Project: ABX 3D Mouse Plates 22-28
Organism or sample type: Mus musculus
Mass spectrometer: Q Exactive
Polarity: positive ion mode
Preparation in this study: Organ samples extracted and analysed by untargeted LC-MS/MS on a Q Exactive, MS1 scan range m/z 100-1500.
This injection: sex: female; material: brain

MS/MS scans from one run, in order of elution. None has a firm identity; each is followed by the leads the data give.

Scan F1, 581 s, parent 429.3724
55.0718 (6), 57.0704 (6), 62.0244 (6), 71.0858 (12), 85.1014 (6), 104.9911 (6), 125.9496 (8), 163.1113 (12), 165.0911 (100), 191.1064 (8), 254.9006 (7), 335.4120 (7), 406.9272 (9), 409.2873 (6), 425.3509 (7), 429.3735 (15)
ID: Tentative composition C29H49O2+. Confidence 0.86.
Annotated peaks: 57.0704 C4H9+; 71.0858 C5H11+; 85.1014 C6H13+; 163.1113 C11H15O+; 165.0911 C10H13O2+; 191.1064 C12H15O2+; 429.3735 precursor
Candidates for C29H48O2 [M+H]+, with the chance of each: Cc1c(C)c2c(c(C)c1O)C=CC(C)(CCCC(C)CCCC(C)CCCC(C)C)O2: 0.30; Cc1c(C)c2c(c(C)c1O)CCC(C)(CCCC(C)CCCC(C)CCC1CC1C)O2: 0.06; other: 0.64

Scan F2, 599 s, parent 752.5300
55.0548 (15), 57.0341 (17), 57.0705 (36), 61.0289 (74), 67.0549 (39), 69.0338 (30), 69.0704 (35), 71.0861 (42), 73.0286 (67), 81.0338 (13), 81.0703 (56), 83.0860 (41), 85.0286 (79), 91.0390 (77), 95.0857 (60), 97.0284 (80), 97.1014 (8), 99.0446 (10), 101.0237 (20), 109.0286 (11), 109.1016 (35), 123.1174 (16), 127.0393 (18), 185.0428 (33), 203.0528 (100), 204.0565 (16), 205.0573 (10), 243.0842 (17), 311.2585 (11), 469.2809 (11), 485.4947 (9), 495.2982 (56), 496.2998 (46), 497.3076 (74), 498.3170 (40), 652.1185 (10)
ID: By mass alone: 127.0393 C6H7O3+, 123.1174 C9H15+, 109.1016 C8H13+, 109.0286 C6H5O2+, 101.0237 C4H5O3+, 99.0446 C5H7O2+, 97.1014 C7H13+, 97.0284 C5H5O2+, 95.0857 C7H11+, 91.0390 C3H7O3+, 85.0286 C4H5O2+, 83.0860 C6H11+, 81.0703 C6H9+, 81.0338 C5H5O+, 73.0286 C3H5O2+, 71.0861 C5H11+, 69.0704 C5H9+, 69.0338 C4H5O+, 67.0549 C5H7+, 61.0289 C2H5O2+, 57.0705 C4H9+, 57.0341 C3H5O+, 55.0548 C4H7+. No confident formula. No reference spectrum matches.

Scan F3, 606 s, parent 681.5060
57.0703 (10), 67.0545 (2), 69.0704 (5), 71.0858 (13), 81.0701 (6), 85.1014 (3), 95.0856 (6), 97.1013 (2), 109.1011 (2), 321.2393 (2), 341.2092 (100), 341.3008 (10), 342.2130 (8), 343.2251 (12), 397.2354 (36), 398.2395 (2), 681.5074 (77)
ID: Tentative composition C41H70NaO6+.
Annotated peaks: 57.0703 C4H9+; 69.0704 C5H9+; 71.0858 C5H11+; 81.0701 C6H9+; 95.0856 C7H11+; 341.2092 C20H30NaO3+; 343.2251 C20H32NaO3+; 397.2354 C23H34NaO4+; 681.5074 precursor

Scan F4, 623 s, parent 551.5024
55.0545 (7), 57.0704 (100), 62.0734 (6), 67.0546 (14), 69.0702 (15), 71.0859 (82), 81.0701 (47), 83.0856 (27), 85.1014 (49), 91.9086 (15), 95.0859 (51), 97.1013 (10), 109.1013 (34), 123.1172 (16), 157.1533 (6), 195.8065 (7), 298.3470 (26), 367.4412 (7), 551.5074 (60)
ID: Tentative composition C35H67O4+.
Annotated peaks: 55.0545 C4H7+; 57.0704 C4H9+; 67.0546 C5H7+; 69.0702 C5H9+; 71.0859 C5H11+; 81.0701 C6H9+; 83.0856 C6H11+; 85.1014 C6H13+; 95.0859 C7H11+; 97.1013 C7H13+; 109.1013 C8H13+; 123.1172 C9H15+; 551.5074 precursor

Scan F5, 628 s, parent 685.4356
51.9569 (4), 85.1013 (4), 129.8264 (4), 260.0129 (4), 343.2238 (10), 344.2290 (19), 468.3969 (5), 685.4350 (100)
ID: Composition C42H63NaO4P+; not identified further. This ion alone may not settle the call.

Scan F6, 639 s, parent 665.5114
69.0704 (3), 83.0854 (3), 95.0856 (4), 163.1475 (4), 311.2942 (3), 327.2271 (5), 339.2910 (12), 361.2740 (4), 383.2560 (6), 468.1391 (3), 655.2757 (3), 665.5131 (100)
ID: Tentative composition C41H70NaO5+.
Annotated peaks: 69.0704 C5H9+; 83.0854 C6H11+; 95.0856 C7H11+; 163.1475 C12H19+; 311.2942 C20H39O2+; 339.2910 C21H39O3+; 361.2740 C23H37O3+; 383.2560 C23H36NaO3+; 665.5131 precursor

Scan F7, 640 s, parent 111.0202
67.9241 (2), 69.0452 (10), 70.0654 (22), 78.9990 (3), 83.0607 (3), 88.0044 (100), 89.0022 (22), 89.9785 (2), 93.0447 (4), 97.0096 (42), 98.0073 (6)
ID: No confident formula. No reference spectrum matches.

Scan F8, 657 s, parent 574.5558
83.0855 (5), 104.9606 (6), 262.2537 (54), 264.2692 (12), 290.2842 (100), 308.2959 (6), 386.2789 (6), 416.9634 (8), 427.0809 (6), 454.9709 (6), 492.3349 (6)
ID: A weak lead: Cer 38:2;O2, C38H73NO3, [M+H-H2O]+. Confidence 0.54.
Annotated peaks: 83.0855 C6H11+; 262.2537 C18H32N+; 264.2692 C18H34N+; 290.2842 C20H36N+; 308.2959 C20H38NO+

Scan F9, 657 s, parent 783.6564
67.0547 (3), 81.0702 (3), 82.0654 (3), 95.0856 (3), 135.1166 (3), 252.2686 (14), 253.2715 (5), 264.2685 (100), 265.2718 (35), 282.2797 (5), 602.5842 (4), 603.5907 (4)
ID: Tentative composition C46H88NO8+. The selected precursor is its M+1 isotope peak. Confidence 0.50.

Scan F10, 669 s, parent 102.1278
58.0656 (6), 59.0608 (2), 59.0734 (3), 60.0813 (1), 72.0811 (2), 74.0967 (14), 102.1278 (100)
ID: [M+H]+ of C6H15N, probably Triethylamine, CCN(CC)CC. Likely class: Organonitrogen compounds. Confidence 0.80.
Annotated peaks: 58.0656 C3H8N+ loss of C3H8; 60.0813 C3H10N+ loss of C3H6; 72.0811 C4H10N+ loss of C2H6; 74.0967 C4H12N+ loss of C2H4; 102.1278 precursor
Candidates for C6H15N [M+H]+, with the chance of each: Triethylamine, CCN(CC)CC: 0.80; other: 0.20

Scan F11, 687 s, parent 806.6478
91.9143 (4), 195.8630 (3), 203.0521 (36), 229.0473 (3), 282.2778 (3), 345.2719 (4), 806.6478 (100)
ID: Likely formula C46H89NO8 ([M+Na]+, ion C46H89NNaO8+). Confidence 0.72.
Annotated peaks: 203.0521 C6H12NaO6+; 806.6478 precursor

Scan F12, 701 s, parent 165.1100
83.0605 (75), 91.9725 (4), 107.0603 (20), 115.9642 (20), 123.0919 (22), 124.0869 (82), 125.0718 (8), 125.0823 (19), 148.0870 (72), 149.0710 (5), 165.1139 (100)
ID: The ion at 83.0605 would be the monomer if this is a proton-bound dimer. By mass alone: 83.0605 C4H7N2+. No confident formula. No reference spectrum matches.

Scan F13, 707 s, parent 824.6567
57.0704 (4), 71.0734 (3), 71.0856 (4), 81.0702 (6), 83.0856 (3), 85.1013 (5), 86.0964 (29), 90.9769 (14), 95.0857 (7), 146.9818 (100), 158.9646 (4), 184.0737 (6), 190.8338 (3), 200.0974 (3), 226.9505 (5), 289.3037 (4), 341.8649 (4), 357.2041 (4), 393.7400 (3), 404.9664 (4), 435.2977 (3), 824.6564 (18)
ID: Tentative composition C46H91NNaO9+. This ion alone may not settle the call. Some main peaks are unassigned, so the spectrum may be mixed.

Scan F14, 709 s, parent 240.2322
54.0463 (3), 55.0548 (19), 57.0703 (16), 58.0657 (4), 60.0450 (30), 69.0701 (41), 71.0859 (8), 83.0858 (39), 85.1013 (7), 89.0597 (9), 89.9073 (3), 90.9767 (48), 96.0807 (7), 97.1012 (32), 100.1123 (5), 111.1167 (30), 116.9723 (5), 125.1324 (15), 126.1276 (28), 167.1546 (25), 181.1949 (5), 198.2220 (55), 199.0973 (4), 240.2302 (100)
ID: Neutral losses: C2H2O to 198.2220. By mass alone: 167.1546 C10H19N2+, 126.1276 C8H16N+, 125.1324 C9H17+, 111.1167 C8H15+, 100.1123 C6H14N+, 97.1012 C7H13+, 96.0807 C6H10N+, 85.1013 C6H13+, 83.0858 C6H11+, 71.0859 C5H11+, 69.0701 C5H9+, 60.0450 C2H6NO+, 58.0657 C3H8N+, 57.0703 C4H9+, 55.0548 C4H7+. No confident formula. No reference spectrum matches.

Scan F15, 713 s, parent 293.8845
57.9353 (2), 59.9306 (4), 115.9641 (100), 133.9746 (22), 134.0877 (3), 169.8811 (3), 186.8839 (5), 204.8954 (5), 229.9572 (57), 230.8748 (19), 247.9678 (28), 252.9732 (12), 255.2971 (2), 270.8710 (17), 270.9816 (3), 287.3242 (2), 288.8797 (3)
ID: Reads as inorganic or metal-containing ion. Confidence 0.80.

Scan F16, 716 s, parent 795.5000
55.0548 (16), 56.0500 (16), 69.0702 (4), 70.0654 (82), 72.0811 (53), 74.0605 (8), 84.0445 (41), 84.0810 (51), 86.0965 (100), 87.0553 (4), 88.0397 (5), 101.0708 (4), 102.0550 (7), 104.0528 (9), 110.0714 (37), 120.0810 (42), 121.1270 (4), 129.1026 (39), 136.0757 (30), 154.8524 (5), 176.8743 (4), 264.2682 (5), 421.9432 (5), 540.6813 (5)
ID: By mass alone: 136.0757 C8H10NO+, 129.1026 C6H13N2O+, 120.0810 C8H10N+, 110.0714 C5H8N3+, 102.0550 C4H8NO2+, 88.0397 C3H6NO2+, 86.0965 C5H12N+, 84.0810 C5H10N+, 84.0445 C4H6NO+, 74.0605 C3H8NO+, 72.0811 C4H10N+, 70.0654 C4H8N+, 56.0500 C3H6N+, 55.0548 C4H7+. Often a marker: 136.0757 (tyrosine immonium), 120.0810 (phenylalanine immonium), 110.0714 (histidine immonium); isomers are possible. No confident formula. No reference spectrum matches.

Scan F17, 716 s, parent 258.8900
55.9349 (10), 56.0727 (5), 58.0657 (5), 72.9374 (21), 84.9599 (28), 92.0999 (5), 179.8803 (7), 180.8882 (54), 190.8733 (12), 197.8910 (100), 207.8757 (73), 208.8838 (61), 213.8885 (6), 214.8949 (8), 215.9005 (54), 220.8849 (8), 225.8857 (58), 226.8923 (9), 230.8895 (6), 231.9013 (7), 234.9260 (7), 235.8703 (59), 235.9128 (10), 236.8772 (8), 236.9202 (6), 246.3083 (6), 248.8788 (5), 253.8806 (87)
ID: Reads as inorganic or metal-containing ion. Confidence 0.80.

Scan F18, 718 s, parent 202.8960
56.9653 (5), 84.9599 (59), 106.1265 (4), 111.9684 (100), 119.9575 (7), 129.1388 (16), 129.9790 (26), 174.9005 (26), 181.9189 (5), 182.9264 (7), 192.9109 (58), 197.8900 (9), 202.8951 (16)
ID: Reads as inorganic or metal-containing ion. Confidence 0.80.
